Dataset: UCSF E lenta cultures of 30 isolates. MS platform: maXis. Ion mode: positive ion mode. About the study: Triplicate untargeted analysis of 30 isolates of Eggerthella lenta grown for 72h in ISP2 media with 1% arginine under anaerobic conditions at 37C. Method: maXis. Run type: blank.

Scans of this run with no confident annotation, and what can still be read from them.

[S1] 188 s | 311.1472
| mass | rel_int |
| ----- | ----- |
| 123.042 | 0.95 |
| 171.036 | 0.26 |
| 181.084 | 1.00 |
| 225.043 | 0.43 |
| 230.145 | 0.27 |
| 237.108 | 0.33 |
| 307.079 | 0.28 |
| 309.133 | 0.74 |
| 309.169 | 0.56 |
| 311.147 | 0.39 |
Formula: undetermined. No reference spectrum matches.

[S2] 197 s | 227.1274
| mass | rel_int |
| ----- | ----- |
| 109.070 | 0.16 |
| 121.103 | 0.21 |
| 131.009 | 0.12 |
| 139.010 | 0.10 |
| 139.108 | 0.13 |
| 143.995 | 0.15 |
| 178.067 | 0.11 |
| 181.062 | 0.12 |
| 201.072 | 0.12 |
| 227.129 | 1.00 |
Formula: undetermined. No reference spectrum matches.

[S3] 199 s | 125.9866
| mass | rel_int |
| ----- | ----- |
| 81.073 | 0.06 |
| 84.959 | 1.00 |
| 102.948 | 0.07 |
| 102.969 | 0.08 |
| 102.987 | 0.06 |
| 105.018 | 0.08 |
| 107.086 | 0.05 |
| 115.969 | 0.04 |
Probably not a sample metabolite as such: calcium adduct ion, CaC3H4NO2+. Estimated probability 0.65.

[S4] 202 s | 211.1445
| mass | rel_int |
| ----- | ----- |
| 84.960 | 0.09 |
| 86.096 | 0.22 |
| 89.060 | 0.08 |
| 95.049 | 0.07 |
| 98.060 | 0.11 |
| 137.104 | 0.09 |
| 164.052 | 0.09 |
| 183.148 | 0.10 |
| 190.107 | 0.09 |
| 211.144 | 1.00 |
The ion is C11H19N2O2+.

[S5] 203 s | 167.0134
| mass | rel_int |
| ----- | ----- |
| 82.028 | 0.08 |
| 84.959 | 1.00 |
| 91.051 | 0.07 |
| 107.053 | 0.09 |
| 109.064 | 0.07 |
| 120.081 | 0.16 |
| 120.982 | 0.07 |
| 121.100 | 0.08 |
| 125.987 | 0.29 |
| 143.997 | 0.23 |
Reads as inorganic or metal-containing ion. This scan alone may not settle the call. Estimated probability 0.78.

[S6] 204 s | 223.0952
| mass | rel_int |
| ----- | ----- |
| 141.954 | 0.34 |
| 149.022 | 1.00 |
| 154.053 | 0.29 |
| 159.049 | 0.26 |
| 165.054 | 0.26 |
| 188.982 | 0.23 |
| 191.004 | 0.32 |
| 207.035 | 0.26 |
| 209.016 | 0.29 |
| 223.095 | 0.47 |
Formula: undetermined. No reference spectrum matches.

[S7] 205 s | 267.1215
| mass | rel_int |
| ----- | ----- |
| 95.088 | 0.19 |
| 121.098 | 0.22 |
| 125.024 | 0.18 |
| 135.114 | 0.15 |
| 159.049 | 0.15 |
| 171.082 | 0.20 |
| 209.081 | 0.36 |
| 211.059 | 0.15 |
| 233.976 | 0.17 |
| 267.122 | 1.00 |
Mass differences fit C4H8 to 211.059. Fragments with one fitting formula: 125.024 C6H5O3+. Formula: undetermined. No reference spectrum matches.

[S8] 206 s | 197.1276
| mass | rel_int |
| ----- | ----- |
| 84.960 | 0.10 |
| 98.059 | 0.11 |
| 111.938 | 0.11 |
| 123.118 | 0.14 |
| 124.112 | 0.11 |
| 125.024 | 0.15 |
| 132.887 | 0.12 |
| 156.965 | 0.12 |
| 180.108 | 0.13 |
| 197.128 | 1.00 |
Best ion formula, uncertain: C10H17N2O2+. This scan alone may not settle the call.

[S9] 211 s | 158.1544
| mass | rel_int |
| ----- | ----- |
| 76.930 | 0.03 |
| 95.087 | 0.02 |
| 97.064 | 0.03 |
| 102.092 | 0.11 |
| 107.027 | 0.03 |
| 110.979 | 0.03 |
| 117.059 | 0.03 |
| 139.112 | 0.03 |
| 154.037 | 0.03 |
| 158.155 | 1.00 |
Best ion formula, uncertain: C9H20NO+. This scan alone may not settle the call.

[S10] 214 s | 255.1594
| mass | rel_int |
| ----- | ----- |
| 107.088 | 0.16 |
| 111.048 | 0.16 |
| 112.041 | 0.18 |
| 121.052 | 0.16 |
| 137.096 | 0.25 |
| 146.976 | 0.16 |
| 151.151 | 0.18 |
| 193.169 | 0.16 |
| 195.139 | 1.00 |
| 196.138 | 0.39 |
Best ion formula, uncertain: C14H23O4+. Much of the strong signal is not assigned to this ion.

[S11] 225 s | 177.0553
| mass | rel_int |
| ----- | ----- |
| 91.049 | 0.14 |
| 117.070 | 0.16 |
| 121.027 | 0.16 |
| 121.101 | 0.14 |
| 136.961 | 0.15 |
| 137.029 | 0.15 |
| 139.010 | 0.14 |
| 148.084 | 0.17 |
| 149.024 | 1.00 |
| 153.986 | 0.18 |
The ion is C10H9O3+. This scan alone may not settle the call. Much of the strong signal is not assigned to this ion.

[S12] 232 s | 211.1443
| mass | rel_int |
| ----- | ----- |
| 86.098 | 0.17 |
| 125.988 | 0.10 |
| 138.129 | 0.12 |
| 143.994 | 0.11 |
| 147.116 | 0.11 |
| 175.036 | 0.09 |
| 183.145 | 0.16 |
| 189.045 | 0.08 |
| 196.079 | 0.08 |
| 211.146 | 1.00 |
Best ion formula, uncertain: C11H19N2O2+.

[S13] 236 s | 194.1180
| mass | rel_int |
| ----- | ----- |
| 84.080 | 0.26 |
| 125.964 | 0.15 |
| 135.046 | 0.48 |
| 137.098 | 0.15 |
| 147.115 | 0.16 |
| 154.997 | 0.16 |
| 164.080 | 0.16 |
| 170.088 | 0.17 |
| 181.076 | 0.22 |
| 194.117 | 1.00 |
Best ion formula, uncertain: C11H16NO2+. Much of the strong signal is not assigned to this ion.

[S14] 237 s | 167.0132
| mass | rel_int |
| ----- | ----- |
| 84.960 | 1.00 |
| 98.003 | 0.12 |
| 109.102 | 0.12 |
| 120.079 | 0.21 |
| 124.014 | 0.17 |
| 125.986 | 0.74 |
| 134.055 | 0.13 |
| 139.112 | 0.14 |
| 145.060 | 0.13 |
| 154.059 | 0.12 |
Probably not a sample metabolite as such: calcium adduct ion, CaC5H7N2O2+. This scan alone may not settle the call. Estimated probability 0.85.

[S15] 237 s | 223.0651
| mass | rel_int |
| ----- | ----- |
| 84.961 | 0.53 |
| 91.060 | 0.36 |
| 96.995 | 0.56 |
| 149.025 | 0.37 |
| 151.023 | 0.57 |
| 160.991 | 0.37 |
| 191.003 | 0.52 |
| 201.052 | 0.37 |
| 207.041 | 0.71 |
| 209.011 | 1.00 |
Best ion formula, uncertain: C9H19S3+. This scan alone may not settle the call. Much of the strong signal is not assigned to this ion.

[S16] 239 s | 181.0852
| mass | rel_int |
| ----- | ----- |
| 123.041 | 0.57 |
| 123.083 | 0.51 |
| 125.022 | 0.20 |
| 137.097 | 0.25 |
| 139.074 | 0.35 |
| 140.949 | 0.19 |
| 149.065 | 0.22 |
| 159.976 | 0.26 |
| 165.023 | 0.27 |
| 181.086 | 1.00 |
Best ion formula, uncertain: C10H13O3+. The call may need more than this one scan. Much of the strong signal is not assigned to this ion.

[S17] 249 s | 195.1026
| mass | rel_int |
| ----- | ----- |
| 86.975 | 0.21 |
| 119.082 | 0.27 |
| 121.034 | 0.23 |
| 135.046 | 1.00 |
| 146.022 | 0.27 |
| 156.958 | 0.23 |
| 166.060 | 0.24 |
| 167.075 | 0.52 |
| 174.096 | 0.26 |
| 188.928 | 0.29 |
The ion is C11H15O3+. This scan alone may not settle the call. Much of the strong signal is not assigned to this ion.

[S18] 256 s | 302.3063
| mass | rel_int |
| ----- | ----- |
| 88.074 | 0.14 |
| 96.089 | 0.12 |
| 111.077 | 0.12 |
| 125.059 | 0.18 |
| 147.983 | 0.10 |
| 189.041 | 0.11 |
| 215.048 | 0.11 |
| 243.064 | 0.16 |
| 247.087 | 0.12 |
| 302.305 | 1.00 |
Best ion formula, uncertain: C18H40NO2+.

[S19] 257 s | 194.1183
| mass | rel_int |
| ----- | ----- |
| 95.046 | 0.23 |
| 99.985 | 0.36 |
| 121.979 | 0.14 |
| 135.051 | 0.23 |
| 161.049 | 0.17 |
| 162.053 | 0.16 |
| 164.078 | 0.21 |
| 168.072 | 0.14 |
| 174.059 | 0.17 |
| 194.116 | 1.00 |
Best ion formula, uncertain: C11H16NO2+. Much of the strong signal is not assigned to this ion.

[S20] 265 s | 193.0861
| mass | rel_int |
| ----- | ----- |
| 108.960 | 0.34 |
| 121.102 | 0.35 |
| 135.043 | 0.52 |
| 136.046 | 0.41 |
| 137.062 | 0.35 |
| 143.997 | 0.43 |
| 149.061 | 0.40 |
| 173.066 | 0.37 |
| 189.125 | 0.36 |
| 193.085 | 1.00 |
Best ion formula, uncertain: C11H13O3+. The call may need more than this one scan. Much of the strong signal is not assigned to this ion.

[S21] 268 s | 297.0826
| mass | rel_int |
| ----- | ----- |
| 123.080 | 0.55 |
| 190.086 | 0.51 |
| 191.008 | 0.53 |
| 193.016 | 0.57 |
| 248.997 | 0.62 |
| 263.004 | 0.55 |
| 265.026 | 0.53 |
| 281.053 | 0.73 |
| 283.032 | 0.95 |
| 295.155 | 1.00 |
Reads as siloxane background ion. This scan alone may not settle the call. Estimated probability 0.93.

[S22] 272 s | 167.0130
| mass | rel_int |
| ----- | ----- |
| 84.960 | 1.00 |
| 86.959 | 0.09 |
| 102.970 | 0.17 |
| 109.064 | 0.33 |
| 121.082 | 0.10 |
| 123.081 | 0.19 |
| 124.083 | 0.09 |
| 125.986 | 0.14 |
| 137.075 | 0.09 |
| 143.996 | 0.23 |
Reads as inorganic or metal-containing ion. Estimated probability 0.80.

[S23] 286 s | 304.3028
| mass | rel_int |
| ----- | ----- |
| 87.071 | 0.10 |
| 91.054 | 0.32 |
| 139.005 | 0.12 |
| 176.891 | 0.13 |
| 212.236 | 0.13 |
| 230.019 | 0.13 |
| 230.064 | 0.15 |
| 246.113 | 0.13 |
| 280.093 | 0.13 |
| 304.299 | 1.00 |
Fragments with one fitting formula: 91.054 C7H7+. Formula: undetermined. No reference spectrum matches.

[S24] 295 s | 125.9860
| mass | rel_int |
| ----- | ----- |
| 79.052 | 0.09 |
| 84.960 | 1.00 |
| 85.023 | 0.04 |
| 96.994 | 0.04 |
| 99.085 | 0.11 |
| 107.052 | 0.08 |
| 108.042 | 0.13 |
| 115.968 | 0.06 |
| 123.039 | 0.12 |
Probably not a sample metabolite as such: calcium adduct ion, CaC3H4NO2+. This scan alone may not settle the call. Estimated probability 0.83.

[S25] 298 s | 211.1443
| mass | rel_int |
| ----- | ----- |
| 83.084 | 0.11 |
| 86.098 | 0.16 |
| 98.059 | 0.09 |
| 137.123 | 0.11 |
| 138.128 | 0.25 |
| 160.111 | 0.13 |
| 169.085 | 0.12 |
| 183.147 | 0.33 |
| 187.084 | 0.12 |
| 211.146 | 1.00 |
Fragments with one fitting formula: 138.128 C9H16N+, 86.098 C5H12N+. Formula: undetermined. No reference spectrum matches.

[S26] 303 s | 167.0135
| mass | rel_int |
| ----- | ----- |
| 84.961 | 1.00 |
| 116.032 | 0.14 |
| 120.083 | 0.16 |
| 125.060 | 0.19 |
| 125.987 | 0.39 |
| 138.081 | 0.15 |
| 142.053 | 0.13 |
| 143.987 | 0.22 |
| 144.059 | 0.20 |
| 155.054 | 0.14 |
Reads as inorganic or metal-containing ion. This scan alone may not settle the call. Estimated probability 0.74.

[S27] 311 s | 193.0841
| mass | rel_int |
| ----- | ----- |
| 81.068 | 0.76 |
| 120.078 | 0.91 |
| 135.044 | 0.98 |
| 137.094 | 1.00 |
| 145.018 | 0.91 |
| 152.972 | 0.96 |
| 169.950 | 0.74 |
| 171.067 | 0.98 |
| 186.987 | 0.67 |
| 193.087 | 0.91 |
Best ion formula, uncertain: C9H14NaO3+. This scan alone may not settle the call. Much of the strong signal is not assigned to this ion.

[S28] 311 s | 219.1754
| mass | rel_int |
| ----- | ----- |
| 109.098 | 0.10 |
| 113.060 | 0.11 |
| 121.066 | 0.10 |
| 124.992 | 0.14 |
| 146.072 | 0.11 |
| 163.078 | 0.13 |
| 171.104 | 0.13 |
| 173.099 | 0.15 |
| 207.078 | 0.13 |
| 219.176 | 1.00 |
Fragments with one fitting formula: 121.066 C8H9O+. Formula: undetermined. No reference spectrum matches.

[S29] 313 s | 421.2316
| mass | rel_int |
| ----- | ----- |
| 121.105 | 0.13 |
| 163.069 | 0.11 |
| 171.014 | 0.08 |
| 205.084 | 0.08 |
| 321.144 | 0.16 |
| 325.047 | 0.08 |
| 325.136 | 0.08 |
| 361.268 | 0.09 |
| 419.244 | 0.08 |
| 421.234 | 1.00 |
Best ion formula, uncertain: C18H39NaO7P+. This scan alone may not settle the call.

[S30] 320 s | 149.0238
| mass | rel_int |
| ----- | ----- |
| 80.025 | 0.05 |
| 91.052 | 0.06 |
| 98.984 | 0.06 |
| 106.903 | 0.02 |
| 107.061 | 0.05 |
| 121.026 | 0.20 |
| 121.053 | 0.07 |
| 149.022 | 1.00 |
Best ion formula, uncertain: C8H5O3+.

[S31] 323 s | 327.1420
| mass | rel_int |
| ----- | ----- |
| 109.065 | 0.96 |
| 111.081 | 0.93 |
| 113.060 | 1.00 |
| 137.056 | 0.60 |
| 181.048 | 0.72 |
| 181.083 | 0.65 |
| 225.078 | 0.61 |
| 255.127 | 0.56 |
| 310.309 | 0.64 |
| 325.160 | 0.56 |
Best ion formula, uncertain: C14H24NaO7+. The call may need more than this one scan.

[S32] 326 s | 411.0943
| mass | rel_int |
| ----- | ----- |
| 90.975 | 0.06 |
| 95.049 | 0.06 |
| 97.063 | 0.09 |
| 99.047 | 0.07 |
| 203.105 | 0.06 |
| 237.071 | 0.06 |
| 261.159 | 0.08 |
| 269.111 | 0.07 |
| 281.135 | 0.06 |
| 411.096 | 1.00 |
Best ion formula, uncertain: C20H15F3N2NaO3+. This ion alone may not settle the call.

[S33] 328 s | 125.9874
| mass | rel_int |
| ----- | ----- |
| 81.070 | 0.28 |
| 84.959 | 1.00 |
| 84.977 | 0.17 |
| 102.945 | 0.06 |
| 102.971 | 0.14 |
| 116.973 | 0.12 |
Reads as inorganic or metal-containing ion. This scan alone may not settle the call. Estimated probability 0.61.

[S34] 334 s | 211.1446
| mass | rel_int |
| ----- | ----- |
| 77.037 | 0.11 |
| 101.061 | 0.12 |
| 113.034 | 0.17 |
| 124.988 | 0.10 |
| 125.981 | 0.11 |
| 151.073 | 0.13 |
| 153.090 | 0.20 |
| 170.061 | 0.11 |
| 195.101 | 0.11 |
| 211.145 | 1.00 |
Best ion formula, uncertain: C11H19N2O2+.
